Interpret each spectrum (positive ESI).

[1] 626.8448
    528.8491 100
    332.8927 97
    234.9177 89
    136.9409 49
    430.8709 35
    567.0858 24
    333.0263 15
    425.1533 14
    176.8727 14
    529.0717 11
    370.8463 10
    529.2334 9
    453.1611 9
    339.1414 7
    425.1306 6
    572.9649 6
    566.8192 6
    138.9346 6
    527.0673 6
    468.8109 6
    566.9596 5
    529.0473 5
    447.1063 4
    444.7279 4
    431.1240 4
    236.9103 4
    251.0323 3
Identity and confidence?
Likely inorganic or metal-containing ion. Estimated probability 0.65. RT 0.5 min.

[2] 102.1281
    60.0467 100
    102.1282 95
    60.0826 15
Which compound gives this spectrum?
Best ion formula, uncertain: C6H16N+. RT 0.7 min.

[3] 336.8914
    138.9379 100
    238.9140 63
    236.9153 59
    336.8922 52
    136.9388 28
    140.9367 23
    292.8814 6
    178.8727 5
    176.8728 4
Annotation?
Likely inorganic or metal-containing ion. Estimated probability 0.80. RT 0.4 min.

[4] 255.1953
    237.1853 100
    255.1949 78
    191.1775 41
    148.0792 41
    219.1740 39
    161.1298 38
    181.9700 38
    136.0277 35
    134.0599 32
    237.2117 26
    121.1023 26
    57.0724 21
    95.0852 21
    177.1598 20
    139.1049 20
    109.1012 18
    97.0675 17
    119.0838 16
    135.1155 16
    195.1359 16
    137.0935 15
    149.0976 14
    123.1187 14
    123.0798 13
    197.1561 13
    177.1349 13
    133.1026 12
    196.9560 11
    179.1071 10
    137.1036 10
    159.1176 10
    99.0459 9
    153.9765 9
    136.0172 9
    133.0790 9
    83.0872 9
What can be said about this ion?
The ion is C15H27O3+. RT 0.6 min.

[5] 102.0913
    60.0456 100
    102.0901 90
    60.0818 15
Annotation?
Best ion formula, uncertain: C5H12NO+. RT 0.1 min.

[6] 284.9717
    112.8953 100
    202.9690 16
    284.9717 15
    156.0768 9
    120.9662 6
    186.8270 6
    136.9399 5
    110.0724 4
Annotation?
Likely inorganic or metal-containing ion. Estimated probability 0.80. RT 0.4 min.

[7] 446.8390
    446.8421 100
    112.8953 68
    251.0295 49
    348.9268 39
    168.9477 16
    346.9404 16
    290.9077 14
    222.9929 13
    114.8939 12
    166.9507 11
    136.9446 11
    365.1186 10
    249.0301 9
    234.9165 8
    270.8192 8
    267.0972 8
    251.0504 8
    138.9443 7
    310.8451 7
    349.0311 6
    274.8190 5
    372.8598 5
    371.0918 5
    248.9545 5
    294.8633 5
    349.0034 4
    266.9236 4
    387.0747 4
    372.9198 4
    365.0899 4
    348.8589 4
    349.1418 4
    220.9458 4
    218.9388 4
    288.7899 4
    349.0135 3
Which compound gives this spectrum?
Likely inorganic or metal-containing ion. Estimated probability 0.65. RT 0.4 min.

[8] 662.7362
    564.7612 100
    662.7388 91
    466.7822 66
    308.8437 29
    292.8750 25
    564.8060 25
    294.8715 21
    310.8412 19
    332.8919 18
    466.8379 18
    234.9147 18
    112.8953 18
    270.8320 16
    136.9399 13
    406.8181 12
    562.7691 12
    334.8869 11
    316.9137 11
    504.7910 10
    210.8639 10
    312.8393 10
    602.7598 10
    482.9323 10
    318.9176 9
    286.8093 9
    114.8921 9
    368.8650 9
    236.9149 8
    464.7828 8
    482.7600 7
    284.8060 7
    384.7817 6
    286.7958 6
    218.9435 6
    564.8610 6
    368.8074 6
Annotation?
Likely inorganic or metal-containing ion. Estimated probability 0.65. RT 0.4 min.

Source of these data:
Organism: Aedes albopictus
Run details: time: 11 days post-oviposition; treatment: short day photoperiod (8h light:16h dark), diapause; method: QTOF positive mode; material: eggs
Title: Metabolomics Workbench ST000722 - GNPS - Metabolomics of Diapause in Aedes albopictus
